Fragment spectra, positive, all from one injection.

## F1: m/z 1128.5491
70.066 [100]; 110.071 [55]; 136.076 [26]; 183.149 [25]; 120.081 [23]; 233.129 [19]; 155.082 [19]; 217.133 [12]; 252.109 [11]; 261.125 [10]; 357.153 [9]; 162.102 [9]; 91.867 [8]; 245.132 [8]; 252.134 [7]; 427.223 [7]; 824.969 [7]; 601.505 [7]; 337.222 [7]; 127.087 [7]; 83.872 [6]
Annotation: [M+H]+ of C54H73N13O14; a weak lead is CCC(C)C(NC(=O)C1CCCN1C(=O)CNC(=O)C1CCCN1C(=O)C(Cc1ccccc1)NC(=O)C1CCCN1C(=O)C(N)Cc1ccc(O)cc1)C(=O)NC(Cc1cnc[nH]1)C(=O)NC(CC(N)=O)C(=O)NC(CO)C(=O)O or something close to it. Likely class: Polypeptides. (p = 0.52). RT 3.0 min.
Annotated peaks: 427.223 C24H31N2O5+ | 337.222 C16H33O7+ | 252.134 C12H18N3O3+ | 233.129 C13H17N2O2+ | 183.149 C10H19N2O+ | 162.102 C9H12N3+ | 155.082 C7H11N2O2+ | 136.076 C8H10NO+ | 127.087 C6H11N2O+ | 120.081 C8H10N+ | 110.071 C5H8N3+ | 70.066 C4H8N+

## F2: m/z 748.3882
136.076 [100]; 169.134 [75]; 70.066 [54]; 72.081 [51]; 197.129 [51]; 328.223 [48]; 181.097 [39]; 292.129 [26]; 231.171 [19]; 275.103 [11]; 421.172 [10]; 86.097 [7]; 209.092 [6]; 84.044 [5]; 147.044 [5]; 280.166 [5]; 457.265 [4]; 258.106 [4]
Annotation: [M+H]+ of C35H53N7O11; a weak lead is CC(C)CC(NC(=O)C(NC(=O)C1CCCN1C(=O)C(CCC(=O)O)NC(=O)C(CCC(N)=O)NC(=O)C(N)Cc1ccc(O)cc1)C(C)C)C(=O)O or something close to it. Likely class: Carboxylic acids and derivatives. This scan alone may not settle the call. (p = 0.52). RT 3.0 min.
Candidates for C35H53N7O11 [M+H]+, with the chance of each: 30% CC(C)CC(NC(=O)C(NC(=O)C1CCCN1C(=O)C(CCC(=O)O)NC(=O)C(CCC(N)=O)NC(=O)C(N)Cc1ccc(O)cc1)C(C)C)C(=O)O | 70% not listed
Annotated peaks: 421.172 C19H25N4O7+ | 328.223 C16H30N3O4+ | 292.129 C14H18N3O4+ | 280.166 C14H22N3O3+ | 275.103 C14H15N2O4+ | 231.171 C11H23N2O3+ | 209.092 C10H13N2O3+ | 197.129 C10H17N2O2+ | 181.097 C9H13N2O2+ | 169.134 C9H17N2O+ | 147.044 C9H7O2+ | 136.076 C8H10NO+ | 86.097 C5H12N+ | 84.044 C4H6NO+ | 72.081 C4H10N+ | 70.066 C4H8N+

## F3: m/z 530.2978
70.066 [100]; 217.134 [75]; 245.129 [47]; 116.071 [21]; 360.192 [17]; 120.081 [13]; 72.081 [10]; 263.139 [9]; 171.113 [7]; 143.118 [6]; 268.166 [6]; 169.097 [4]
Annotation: Likely formula C27H39N5O6 ([M+H]+, ion C27H40N5O6+). Likely class: Polypeptides. (p = 0.90). RT 3.0 min.
Candidates for C27H39N5O6 [M+H]+, with the chance of each: 30% CC(NC(=O)C(N)C(C)C)C(=O)N1CCCC1C(=O)NC(Cc1ccccc1)C(=O)N1CCCC1C(=O)O | 70% not listed
Annotated peaks: 360.192 C19H26N3O4+ | 268.166 C13H22N3O3+ | 263.139 C14H19N2O3+ | 245.129 C14H17N2O2+ | 217.134 C13H17N2O+ | 171.113 C8H15N2O2+ | 169.097 C8H13N2O2+ | 143.118 C7H15N2O+ | 120.081 C8H10N+ | 116.071 C5H10NO2+ | 72.081 C4H10N+ | 70.066 C4H8N+

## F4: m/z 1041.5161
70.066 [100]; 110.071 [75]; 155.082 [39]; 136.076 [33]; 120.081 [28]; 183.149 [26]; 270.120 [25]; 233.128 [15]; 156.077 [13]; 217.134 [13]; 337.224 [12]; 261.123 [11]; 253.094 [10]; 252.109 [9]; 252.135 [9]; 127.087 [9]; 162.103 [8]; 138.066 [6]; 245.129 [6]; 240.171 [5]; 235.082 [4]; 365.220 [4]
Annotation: [M+H]+ of C51H68N12O12; a weak lead is CCC(C)C(NC(=O)C1CCCN1C(=O)CNC(=O)C1CCCN1C(=O)C(Cc1ccccc1)NC(=O)C1CCCN1C(=O)C(N)Cc1ccc(O)cc1)C(=O)NC(Cc1cnc[nH]1)C(=O)NC(CC(N)=O)C(=O)O or something close to it. Likely class: Carboxylic acids and derivatives. (p = 0.51). RT 3.0 min.
Candidates for C51H68N12O12 [M+H]+, with the chance of each: 11% CCC(C)C(NC(=O)C1CCCN1C(=O)CNC(=O)C1CCCN1C(=O)C(Cc1ccccc1)NC(=O)C1CCCN1C(=O)C(N)Cc1ccc(O)cc1)C(=O)NC(Cc1cnc[nH]1)C(=O)NC(CC(N)=O)C(=O)O | 89% not listed
Annotated peaks: 365.220 C19H25N8+ | 337.224 C17H29N4O3+ | 270.120 C10H16N5O4+ | 261.123 C14H17N2O3+ | 252.135 C12H18N3O3+ | 252.109 C10H14N5O3+ | 245.129 C14H17N2O2+ | 240.171 C12H22N3O2+ | 235.082 C10H11N4O3+ | 233.128 C13H17N2O2+ | 217.134 C13H17N2O+ | 183.149 C10H19N2O+ | 162.103 C9H12N3+ | 156.077 C6H10N3O2+ | 155.082 C7H11N2O2+ | 138.066 C6H8N3O+ | 136.076 C8H10NO+ | 127.087 C6H11N2O+ | 120.081 C8H10N+ | 110.071 C5H8N3+ | 70.066 C4H8N+

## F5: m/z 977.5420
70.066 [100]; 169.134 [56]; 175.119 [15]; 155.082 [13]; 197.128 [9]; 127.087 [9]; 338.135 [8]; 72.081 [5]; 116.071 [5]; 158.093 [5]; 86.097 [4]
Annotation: Best ion formula, uncertain: C44H73N12O13+. (p = 0.56). RT 3.0 min.
Annotated peaks: 338.135 C15H20N3O6+ | 197.128 C10H17N2O2+ | 175.119 C6H15N4O2+ | 169.134 C9H17N2O+ | 158.093 C6H12N3O2+ | 155.082 C7H11N2O2+ | 127.087 C6H11N2O+ | 116.071 C5H10NO2+ | 86.097 C5H12N+ | 72.081 C4H10N+ | 70.066 C4H8N+

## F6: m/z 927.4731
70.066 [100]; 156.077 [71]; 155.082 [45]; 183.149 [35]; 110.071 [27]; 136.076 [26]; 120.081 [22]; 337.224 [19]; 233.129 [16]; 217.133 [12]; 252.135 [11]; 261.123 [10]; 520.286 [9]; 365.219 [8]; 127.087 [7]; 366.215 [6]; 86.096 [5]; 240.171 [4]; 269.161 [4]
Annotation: [M+H]+ of C47H62N10O10; a weak lead is CCC(C)C(NC(=O)C1CCCN1C(=O)CNC(=O)C1CCCN1C(=O)C(Cc1ccccc1)NC(=O)C1CCCN1C(=O)C(N)Cc1ccc(O)cc1)C(=O)NC(Cc1cnc[nH]1)C(=O)O or something close to it. Likely class: Carboxylic acids and derivatives. (p = 0.52). RT 3.1 min.
Candidates for C47H62N10O10 [M+H]+, with the chance of each: 36% CCC(C)C(NC(=O)C1CCCN1C(=O)CNC(=O)C1CCCN1C(=O)C(Cc1ccccc1)NC(=O)C1CCCN1C(=O)C(N)Cc1ccc(O)cc1)C(=O)NC(Cc1cnc[nH]1)C(=O)O | 64% not listed
Annotated peaks: 366.215 C18H24N9+ | 365.219 C18H29N4O4+ | 337.224 C17H29N4O3+ | 269.161 C12H21N4O3+ | 261.123 C14H17N2O3+ | 240.171 C12H22N3O2+ | 233.129 C13H17N2O2+ | 217.133 C13H17N2O+ | 183.149 C10H19N2O+ | 156.077 C6H10N3O2+ | 155.082 C7H11N2O2+ | 136.076 C8H10NO+ | 127.087 C6H11N2O+ | 120.081 C8H10N+ | 110.071 C5H8N3+ | 86.096 C5H12N+ | 70.066 C4H8N+

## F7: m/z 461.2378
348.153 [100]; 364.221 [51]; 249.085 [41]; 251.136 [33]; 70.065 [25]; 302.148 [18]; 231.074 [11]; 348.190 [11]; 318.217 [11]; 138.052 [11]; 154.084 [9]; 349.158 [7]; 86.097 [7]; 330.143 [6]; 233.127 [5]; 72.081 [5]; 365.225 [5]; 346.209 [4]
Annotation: Small ions: 86.097 C5H12N+, 72.081 C4H10N+, 70.065 C4H8N+. Commonly read as 70.065 (proline immonium), though other structures fit. RT 3.1 min.

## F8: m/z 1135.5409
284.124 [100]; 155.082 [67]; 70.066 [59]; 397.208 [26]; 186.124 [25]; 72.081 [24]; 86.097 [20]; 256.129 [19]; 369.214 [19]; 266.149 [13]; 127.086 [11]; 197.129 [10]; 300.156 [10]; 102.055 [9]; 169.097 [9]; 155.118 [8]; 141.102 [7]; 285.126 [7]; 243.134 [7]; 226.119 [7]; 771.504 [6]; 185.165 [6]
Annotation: Small ions: 169.097 C8H13N2O2+, 155.118 C8H15N2O+, 155.082 C7H11N2O2+, 141.102 C7H13N2O+, 127.086 C6H11N2O+, 102.055 C4H8NO2+, 86.097 C5H12N+, 72.081 C4H10N+, 70.066 C4H8N+. Commonly read as 86.097 (leucine or isoleucine immonium), 70.066 (proline immonium), though other structures fit. RT 3.1 min.

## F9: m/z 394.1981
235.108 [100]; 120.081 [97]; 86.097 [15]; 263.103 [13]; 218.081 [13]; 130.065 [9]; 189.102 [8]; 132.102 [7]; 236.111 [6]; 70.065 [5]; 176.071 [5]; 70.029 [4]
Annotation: Likely formula C19H27N3O6 ([M+H]+, ion C19H28N3O6+). Likely class: Polypeptides. (p = 0.97). RT 3.1 min.
Candidates for C19H27N3O6 [M+H]+, with the chance of each: 30% Asp-Phe-Leu, CC(C)CC(NC(=O)C(Cc1ccccc1)NC(=O)C(N)CC(=O)O)C(=O)O | 18% Asp-Phe-Ile, CCC(C)C(NC(=O)C(Cc1ccccc1)NC(=O)C(N)CC(=O)O)C(=O)O | 52% not listed
Annotated peaks: 263.103 C13H15N2O4+ | 235.108 C12H15N2O3+ | 218.081 C12H12NO3+ | 189.102 C11H13N2O+ | 176.071 C10H10NO2+ | 132.102 C6H14NO2+ | 130.065 C9H8N+ | 120.081 C8H10N+ | 86.097 C5H12N+ | 70.065 C4H8N+ | 70.029 C3H4NO+

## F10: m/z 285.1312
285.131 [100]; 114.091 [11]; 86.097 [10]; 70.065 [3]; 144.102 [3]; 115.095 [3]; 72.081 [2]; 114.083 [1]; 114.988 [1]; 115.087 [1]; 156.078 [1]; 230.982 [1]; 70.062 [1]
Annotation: Small ions: 144.102 C7H14NO2+, 114.091 C6H12NO+, 86.097 C5H12N+, 72.081 C4H10N+, 70.065 C4H8N+. Commonly read as 86.097 (leucine or isoleucine immonium), 70.065 (proline immonium), though other structures fit. RT 3.2 min.

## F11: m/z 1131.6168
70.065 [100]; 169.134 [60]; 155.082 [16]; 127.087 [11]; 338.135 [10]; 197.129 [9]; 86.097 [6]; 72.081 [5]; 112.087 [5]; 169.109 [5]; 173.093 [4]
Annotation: Best ion formula, uncertain: C51H83N14O15+. (p = 0.57). RT 3.2 min.
Annotated peaks: 338.135 C15H20N3O6+ | 197.129 C10H17N2O2+ | 173.093 C7H13N2O3+ | 169.134 C9H17N2O+ | 169.109 C7H13N4O+ | 155.082 C7H11N2O2+ | 127.087 C6H11N2O+ | 112.087 C5H10N3+ | 86.097 C5H12N+ | 72.081 C4H10N+ | 70.065 C4H8N+

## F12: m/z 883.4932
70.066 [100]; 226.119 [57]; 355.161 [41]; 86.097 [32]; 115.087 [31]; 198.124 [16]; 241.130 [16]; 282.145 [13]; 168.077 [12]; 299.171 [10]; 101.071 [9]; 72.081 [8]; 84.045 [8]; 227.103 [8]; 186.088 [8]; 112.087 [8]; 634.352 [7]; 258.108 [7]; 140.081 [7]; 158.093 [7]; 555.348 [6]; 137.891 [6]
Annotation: Best ion formula, uncertain: C39H67N10O13+. (p = 0.77). RT 3.2 min.
Annotated peaks: 634.352 C25H48N9O10+ | 282.145 C13H20N3O4+ | 241.130 C10H17N4O3+ | 227.103 C10H15N2O4+ | 226.119 C10H16N3O3+ | 198.124 C9H16N3O2+ | 186.088 C7H12N3O3+ | 168.077 C7H10N3O2+ | 158.093 C6H12N3O2+ | 140.081 C6H10N3O+ | 115.087 C5H11N2O+ | 112.087 C5H10N3+ | 101.071 C4H9N2O+ | 86.097 C5H12N+ | 84.045 C4H6NO+ | 72.081 C4H10N+ | 70.066 C4H8N+

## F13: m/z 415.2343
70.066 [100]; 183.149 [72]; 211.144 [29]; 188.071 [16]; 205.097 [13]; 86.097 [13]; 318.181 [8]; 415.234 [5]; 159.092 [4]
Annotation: [M+H]+ of C22H30N4O4; a weak lead is CCC(C)C(NC(=O)C1CCCN1)C(=O)NC(Cc1c[nH]c2ccccc12)C(=O)O or something close to it. (p = 0.53). RT 3.2 min.
Candidates for C22H30N4O4 [M+H]+, with the chance of each: 23% CC(C)CC(NC(=O)C1CCCN1)C(=O)NC(Cc1c[nH]c2ccccc12)C(=O)O | 10% CCC(C)C(NC(=O)C1CCCN1)C(=O)NC(Cc1c[nH]c2ccccc12)C(=O)O | 67% not listed
Annotated peaks: 415.234 C22H31N4O4+ precursor | 318.181 C17H24N3O3+ (loss of C5H7NO) | 211.144 C11H19N2O2+ | 205.097 C11H13N2O2+ | 188.071 C11H10NO2+ | 183.149 C10H19N2O+ | 159.092 C10H11N2+ | 86.097 C5H12N+ | 70.066 C4H8N+

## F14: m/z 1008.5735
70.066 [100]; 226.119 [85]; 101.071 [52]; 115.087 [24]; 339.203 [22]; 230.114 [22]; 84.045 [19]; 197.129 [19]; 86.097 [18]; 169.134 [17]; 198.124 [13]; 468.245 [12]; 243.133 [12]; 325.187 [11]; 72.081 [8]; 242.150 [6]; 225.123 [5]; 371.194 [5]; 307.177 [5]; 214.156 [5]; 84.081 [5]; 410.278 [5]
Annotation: Likely formula C46H77N11O14 ([M+H]+, ion C46H78N11O14+). (p = 0.88). RT 3.3 min.
Candidates for C46H77N11O14 [M+H]+, with the chance of each: 27% CCC(C)C(NC(=O)C(CCC(=O)O)NC(=O)C(CC(C)C)NC(=O)C(CCC(N)=O)NC(=O)C1CCCN1C(=O)C(N)C(C)C)C(=O)NC(C(=O)N1CCCC1C(=O)NC(CC(N)=O)C(=O)O)C(C)C | 73% not listed
Annotated peaks: 410.278 C21H32N9+ | 371.194 C17H23N8O2+ | 307.177 C15H23N4O3+ | 243.133 C11H19N2O4+ | 242.150 C11H20N3O3+ | 230.114 C9H16N3O4+ | 226.119 C10H16N3O3+ | 225.123 C11H17N2O3+ | 214.156 C10H20N3O2+ | 198.124 C9H16N3O2+ | 197.129 C10H17N2O2+ | 169.134 C9H17N2O+ | 115.087 C5H11N2O+ | 101.071 C4H9N2O+ | 86.097 C5H12N+ | 84.081 C5H10N+ | 84.045 C4H6NO+ | 72.081 C4H10N+ | 70.066 C4H8N+

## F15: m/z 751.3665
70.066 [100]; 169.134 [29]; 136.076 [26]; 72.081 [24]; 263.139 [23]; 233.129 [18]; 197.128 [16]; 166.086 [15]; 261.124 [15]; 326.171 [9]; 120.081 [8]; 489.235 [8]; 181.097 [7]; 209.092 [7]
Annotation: [M+H]+ of C38H50N6O10; a weak lead is CC(C)C(NC(=O)C1CCCN1C(=O)C(N)Cc1ccc(O)cc1)C(=O)NC(CCC(=O)O)C(=O)N1CCCC1C(=O)NC(Cc1ccccc1)C(=O)O or something close to it. Likely class: Carboxylic acids and derivatives. (p = 0.63). RT 3.3 min.
Candidates for C38H50N6O10 [M+H]+, with the chance of each: 63% CC(C)C(NC(=O)C1CCCN1C(=O)C(N)Cc1ccc(O)cc1)C(=O)NC(CCC(=O)O)C(=O)N1CCCC1C(=O)NC(Cc1ccccc1)C(=O)O | 37% not listed
Annotated peaks: 489.235 C24H33N4O7+ | 326.171 C15H24N3O5+ | 263.139 C14H19N2O3+ | 261.124 C14H17N2O3+ | 233.129 C13H17N2O2+ | 209.092 C10H13N2O3+ | 197.128 C10H17N2O2+ | 181.097 C9H13N2O2+ | 169.134 C9H17N2O+ | 166.086 C9H12NO2+ | 136.076 C8H10NO+ | 120.081 C8H10N+ | 72.081 C4H10N+ | 70.066 C4H8N+

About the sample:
Source: Pseudomonas psychrophila
Mass spectrometer: Q Exactive
Preparation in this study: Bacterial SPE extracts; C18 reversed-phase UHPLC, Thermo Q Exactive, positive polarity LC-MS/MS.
Sample: method: C18 RP, positive, Q Exactive
Title: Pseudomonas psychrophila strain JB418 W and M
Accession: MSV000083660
